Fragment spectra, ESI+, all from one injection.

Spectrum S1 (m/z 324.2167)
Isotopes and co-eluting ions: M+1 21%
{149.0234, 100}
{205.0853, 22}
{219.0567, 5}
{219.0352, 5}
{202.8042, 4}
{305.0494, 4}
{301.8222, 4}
C18H30NO4+; most likely C18H26O4 as [M+NH4]+. No structure assigned. Class: Benzene and substituted derivatives. This scan alone may not settle the call. Estimated probability 0.90. Observed at 2.5 min. Collision energy 30.
Annotated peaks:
149.0234: C8H5O3+

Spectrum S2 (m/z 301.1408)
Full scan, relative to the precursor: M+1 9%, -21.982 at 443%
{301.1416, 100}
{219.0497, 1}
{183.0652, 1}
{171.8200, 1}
The ion is C16H22NaO4+. Another ion of the same compound would help confirm this. Observed at 2.5 min. Collision energy 30.

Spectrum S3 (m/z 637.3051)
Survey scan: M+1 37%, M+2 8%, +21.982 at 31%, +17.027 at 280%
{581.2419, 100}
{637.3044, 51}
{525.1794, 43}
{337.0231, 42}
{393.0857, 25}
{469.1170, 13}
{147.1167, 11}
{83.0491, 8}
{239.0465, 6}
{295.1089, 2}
Tentatively CC(C)(C)c1ccc(OP2(=O)OCC3(CO2)COP(=O)(Oc2ccc(C(C)(C)C)cc2C(C)(C)C)OC3)c(C(C)(C)C)c1 (C33H50O8P2, [M+H]+). Class: Organic phosphoric acids and derivatives. Estimated probability 0.65. Observed at 2.4 min. Collision energy 30.
Annotated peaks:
637.3044: C33H51O8P2+ (precursor)
581.2419: C29H43O8P2+
525.1794: C25H35O8P2+
469.1170: C21H27O8P2+
393.0857: C15H23O8P2+
337.0231: C11H15O8P2+
239.0465: C11H12O4P+
147.1167: C11H15+
83.0491: C5H7O+
Possible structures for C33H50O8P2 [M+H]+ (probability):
CC(C)(C)c1ccc(OP2(=O)OCC3(CO2)COP(=O)(Oc2ccc(C(C)(C)C)cc2C(C)(C)C)OC3)c(C(C)(C)C)c1 (0.65)
other (0.35)

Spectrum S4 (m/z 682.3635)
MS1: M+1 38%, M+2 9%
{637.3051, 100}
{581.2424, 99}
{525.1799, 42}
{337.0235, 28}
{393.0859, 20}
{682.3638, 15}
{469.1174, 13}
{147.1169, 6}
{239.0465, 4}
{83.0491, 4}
Ranked ion formulas (unconfirmed): C35H58NO8P2+ 0.79. If right, neutral C35H57NO8P2, [M+H]+. Assuming C35H58NO8P2+: peaks explained: 637.3051 C33H51O8P2+, 581.2424 C29H43O8P2+, 525.1799 C25H35O8P2+, 469.1174 C21H27O8P2+, 393.0859 C15H23O8P2+, 337.0235 C11H15O8P2+, 239.0465 C11H12O4P+, 147.1169 C11H15+, 83.0491 C5H7O+. Mass differences fit C2H7N to 637.3051. Observed at 2.4 min. Collision energy 30.

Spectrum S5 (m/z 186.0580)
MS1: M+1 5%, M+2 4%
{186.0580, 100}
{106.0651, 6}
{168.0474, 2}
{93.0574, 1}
Tentative composition C8H12NO2S+. This spectrum alone may not be enough to confirm it. Estimated probability 0.71. Observed at 2.5 min. Collision energy 30.
Annotated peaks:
186.0580: C8H12NO2S+ (precursor)
168.0474: C8H10NOS+
106.0651: C7H8N+
93.0574: C6H7N+•

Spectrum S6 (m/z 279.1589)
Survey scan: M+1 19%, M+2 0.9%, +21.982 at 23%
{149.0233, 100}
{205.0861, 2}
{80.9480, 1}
C16H23O4+; most likely C16H22O4 as [M+H]+. No structure assigned. Class: Benzene and substituted derivatives. Estimated probability 0.77. Observed at 2.5 min. Collision energy 30.
Annotated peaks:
149.0233: C8H5O3+
Possible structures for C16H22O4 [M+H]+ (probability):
Dibutyl phthalate, CCCCOC(=O)c1ccccc1C(=O)OCCCC (0.44)
Octyl hydrogen phthalate, CCCCCCCCOC(=O)c1ccccc1C(=O)O (0.05)
Diisobutyl phthalate, CC(C)COC(=O)c1ccccc1C(=O)OCC(C)C (0.05)
other (0.46)

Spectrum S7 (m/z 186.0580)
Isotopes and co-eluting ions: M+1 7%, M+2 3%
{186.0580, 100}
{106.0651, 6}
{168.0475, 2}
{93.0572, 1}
Tentative composition C8H12NO2S+. This spectrum alone may not be enough to confirm it. Estimated probability 0.58. Observed at 2.5 min. Collision energy 30.
Annotated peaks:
186.0580: C8H12NO2S+ (precursor)
168.0475: C8H10NOS+
106.0651: C7H8N+
93.0572: C6H7N+•

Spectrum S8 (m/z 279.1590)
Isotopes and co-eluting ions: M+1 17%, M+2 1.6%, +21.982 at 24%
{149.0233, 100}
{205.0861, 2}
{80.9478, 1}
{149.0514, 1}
C16H23O4+; most likely C16H22O4 as [M+H]+. No structure assigned. Class: Benzene and substituted derivatives. Estimated probability 0.77. Observed at 2.4 min. Collision energy 30.
Annotated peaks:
149.0233: C8H5O3+
Possible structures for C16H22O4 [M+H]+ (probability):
Dibutyl phthalate, CCCCOC(=O)c1ccccc1C(=O)OCCCC (0.44)
other (0.56)

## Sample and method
Organism: Homo sapiens
Instrument: Thermo Q Exactive HF hybrid Orbitrap
Run details: material: iPSC-derived cardiomyocytes; genotype: HADHA mutant; method: reversed phase C18, positive mode; time: 12 days; mass range: lowmz; treatment: fatty acid supplementation
Study: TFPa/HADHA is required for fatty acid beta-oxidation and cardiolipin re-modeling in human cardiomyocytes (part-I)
